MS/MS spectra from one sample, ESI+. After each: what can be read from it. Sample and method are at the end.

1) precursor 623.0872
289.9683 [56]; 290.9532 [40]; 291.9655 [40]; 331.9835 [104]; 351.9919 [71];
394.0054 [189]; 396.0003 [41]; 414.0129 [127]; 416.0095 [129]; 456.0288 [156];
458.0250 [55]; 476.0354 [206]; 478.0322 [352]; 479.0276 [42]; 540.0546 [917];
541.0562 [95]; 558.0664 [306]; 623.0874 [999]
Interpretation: Formula candidates: C18H29N2O18P2+ 0.09. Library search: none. Retention 33 s.

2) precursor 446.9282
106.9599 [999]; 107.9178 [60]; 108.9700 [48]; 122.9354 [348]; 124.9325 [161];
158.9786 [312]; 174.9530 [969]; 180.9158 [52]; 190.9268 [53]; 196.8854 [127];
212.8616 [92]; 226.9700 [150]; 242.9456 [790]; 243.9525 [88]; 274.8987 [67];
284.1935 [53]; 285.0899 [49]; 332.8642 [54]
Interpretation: Likely inorganic or metal-containing ion. Retention 72 s.

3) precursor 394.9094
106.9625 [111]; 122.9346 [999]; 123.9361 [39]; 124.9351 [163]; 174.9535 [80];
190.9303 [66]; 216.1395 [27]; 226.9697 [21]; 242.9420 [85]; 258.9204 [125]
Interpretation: Likely inorganic or metal-containing ion. Retention 73 s.

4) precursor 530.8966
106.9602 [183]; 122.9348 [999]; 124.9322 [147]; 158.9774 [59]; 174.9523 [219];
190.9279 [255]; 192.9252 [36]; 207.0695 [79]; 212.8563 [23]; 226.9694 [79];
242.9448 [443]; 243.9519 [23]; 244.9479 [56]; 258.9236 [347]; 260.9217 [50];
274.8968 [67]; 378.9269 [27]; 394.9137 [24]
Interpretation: Likely inorganic or metal-containing ion. Retention 75 s.

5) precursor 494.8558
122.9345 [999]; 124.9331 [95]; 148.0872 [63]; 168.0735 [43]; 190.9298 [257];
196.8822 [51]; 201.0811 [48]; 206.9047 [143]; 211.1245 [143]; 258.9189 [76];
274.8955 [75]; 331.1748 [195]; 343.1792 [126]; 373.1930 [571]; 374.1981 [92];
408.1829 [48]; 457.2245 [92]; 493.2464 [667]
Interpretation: Likely inorganic or metal-containing ion. This scan alone may not settle the call. Retention 80 s.

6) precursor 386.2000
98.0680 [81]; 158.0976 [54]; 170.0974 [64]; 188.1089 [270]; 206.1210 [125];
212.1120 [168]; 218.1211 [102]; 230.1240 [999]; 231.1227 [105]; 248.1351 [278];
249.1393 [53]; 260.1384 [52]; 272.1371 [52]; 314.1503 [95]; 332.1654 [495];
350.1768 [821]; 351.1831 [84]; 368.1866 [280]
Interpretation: Neutral losses: H2O to 368.1866, 2 H2O to 350.1768, 3 H2O to 332.1654. No formula scored well. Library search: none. Retention 82 s.

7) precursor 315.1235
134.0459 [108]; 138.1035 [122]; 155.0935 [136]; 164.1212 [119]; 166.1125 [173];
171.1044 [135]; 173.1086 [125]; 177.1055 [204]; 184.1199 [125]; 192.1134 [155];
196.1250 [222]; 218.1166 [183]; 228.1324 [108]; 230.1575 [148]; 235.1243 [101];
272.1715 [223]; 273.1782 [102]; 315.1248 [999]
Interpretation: Ion formula probably C18H19O5+. This scan alone may not settle the call. Some main peaks are unassigned, so the spectrum may be mixed. Retention 83 s.

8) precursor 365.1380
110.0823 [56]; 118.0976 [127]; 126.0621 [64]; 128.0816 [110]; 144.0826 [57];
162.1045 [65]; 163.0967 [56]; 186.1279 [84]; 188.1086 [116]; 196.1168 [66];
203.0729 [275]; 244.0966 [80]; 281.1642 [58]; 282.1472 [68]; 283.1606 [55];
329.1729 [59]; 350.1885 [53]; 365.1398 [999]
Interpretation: Ion formula probably C20H22NaO5+. This ion alone may not settle the call. Retention 97 s.

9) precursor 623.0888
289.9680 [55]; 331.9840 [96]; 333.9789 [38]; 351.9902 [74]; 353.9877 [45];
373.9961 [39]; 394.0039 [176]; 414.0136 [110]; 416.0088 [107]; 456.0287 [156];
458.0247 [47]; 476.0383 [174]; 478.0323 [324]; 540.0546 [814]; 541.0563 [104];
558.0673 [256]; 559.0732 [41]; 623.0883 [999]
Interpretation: Formula candidates: C18H29N2O18P2+ 0.14. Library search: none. Retention 130 s.

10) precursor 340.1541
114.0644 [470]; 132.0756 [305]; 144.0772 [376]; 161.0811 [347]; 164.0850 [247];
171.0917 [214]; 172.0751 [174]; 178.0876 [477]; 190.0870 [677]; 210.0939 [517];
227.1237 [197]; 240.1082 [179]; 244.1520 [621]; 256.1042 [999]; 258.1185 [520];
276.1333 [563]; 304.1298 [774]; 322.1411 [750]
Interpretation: Neutral losses: H2O to 322.1411. Low-mass fragments fit 114.0644 C4H8N3O+. Formula candidates: C12H26N3O6S+ 0.09. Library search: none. Retention 165 s.

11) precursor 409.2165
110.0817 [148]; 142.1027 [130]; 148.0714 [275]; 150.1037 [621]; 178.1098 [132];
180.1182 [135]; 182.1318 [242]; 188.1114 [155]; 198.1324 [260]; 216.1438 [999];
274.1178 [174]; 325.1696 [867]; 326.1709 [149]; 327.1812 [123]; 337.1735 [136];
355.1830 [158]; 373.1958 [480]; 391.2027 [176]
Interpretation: Neutral losses: H2O to 391.2027, 2 H2O to 373.1958, 3 H2O to 355.1830. No formula scored well. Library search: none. Retention 173 s.

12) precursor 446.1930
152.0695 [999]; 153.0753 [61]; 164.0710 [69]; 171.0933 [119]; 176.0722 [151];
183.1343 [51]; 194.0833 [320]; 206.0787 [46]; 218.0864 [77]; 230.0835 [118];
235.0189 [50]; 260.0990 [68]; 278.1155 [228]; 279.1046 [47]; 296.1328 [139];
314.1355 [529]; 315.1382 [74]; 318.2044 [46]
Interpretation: Formula candidates: C20H33NO8P+ 0.13; C22H28N3O7+ 0.12. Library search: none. Retention 197 s.

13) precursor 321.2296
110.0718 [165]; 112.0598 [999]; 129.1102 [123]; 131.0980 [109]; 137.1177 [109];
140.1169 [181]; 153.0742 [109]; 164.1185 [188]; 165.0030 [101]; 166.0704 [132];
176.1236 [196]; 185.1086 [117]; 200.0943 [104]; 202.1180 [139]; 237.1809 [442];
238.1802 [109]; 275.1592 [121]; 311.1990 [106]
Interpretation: No formula scored well. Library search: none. Retention 205 s.

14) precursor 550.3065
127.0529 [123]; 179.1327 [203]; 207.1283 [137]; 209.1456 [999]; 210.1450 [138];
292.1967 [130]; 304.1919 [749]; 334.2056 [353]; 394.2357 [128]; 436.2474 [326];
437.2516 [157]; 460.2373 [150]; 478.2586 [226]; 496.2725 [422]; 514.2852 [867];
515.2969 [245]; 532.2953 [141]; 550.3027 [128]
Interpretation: Neutral losses: H2O to 532.2953, 2 H2O to 514.2852, 3 H2O to 496.2725. No formula scored well. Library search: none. Retention 228 s.

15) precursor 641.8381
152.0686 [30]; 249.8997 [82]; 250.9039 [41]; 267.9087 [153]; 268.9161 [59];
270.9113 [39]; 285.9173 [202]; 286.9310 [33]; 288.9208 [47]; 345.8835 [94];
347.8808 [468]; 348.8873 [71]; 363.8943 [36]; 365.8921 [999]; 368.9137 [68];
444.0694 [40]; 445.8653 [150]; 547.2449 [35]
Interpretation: Likely inorganic or metal-containing ion. Retention 251 s.

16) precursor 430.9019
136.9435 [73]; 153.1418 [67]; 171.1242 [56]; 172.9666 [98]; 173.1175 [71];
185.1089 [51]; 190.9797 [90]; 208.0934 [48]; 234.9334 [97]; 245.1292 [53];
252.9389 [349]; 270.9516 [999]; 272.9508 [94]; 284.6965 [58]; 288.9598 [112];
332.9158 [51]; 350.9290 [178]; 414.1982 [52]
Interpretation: Likely inorganic or metal-containing ion. Retention 270 s.

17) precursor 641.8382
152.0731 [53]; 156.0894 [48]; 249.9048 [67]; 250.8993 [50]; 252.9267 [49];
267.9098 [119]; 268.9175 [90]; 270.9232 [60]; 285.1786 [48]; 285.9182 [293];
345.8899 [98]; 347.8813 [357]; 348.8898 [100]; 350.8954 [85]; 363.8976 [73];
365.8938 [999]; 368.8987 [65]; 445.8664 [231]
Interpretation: Likely inorganic or metal-containing ion. Retention 283 s.

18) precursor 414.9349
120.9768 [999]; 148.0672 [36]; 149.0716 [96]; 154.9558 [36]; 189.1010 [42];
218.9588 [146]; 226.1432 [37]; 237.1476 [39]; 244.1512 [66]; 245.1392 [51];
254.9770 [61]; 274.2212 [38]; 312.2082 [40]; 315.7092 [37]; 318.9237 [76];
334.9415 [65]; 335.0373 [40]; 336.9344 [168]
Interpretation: Likely inorganic or metal-containing ion. This scan alone may not settle the call. Retention 288 s.

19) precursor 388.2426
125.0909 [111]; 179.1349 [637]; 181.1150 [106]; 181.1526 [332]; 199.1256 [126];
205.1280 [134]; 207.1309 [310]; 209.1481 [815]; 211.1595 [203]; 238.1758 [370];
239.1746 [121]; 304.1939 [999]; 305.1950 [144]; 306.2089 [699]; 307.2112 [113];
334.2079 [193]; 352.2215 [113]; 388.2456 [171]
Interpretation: Neutral losses: 2 H2O to 352.2215, 3 H2O to 334.2079. No formula scored well. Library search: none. Retention 355 s.

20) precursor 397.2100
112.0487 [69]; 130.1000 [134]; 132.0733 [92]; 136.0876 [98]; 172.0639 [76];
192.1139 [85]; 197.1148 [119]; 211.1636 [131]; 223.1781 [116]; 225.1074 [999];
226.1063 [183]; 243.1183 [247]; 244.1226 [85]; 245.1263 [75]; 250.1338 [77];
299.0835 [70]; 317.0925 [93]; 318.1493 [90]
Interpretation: Ion formula probably C23H29N2O4+. This scan alone may not settle the call. Some main peaks are unassigned, so the spectrum may be mixed. Retention 395 s.

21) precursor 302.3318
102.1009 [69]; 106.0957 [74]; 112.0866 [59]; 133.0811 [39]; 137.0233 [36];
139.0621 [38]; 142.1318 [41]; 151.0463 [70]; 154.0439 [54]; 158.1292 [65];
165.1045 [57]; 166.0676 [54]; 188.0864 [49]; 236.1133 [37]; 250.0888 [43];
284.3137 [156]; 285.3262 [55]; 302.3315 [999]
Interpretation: Low-mass fragments fit 102.1009 C4H12N3+. No formula scored well. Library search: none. Retention 591 s.

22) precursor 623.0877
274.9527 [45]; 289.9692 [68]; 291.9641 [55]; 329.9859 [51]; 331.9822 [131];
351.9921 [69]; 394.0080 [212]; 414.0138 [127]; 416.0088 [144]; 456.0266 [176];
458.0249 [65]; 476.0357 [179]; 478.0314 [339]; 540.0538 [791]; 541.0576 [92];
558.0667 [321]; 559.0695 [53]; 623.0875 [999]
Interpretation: Formula candidates: C18H29N2O18P2+ 0.09. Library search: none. Retention 606 s.

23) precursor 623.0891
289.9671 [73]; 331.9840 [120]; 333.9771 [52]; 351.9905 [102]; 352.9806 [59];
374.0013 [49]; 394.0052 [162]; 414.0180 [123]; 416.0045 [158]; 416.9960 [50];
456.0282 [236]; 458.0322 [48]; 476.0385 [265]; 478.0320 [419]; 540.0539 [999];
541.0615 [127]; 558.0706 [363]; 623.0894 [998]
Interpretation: Formula candidates: C18H29N2O18P2+ 0.09. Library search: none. Retention 668 s.

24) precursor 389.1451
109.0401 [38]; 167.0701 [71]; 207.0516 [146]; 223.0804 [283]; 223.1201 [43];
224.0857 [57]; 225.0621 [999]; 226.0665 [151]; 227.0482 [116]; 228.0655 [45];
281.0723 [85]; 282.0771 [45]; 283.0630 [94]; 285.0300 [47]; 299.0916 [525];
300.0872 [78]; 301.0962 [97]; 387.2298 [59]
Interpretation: Formula candidates: C18H21N4O6+ 0.16. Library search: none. Retention 675 s.

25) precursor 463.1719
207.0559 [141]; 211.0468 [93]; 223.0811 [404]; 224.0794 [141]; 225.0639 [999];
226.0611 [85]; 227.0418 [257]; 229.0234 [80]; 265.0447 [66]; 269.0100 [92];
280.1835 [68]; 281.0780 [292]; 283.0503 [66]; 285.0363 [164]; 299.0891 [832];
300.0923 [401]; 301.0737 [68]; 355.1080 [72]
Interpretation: Likely metal adduct ion. Retention 700 s.

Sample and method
Species named by the depositors: Colostethus panamansis
Instrument: maXis
Extract: ethyl acetate
Medium: R2A broth
Setting: dorsal skin
Project: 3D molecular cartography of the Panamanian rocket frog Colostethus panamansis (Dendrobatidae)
Tags: Colostethus panamansis, 3D molecular cartography, skin-associated bacteria
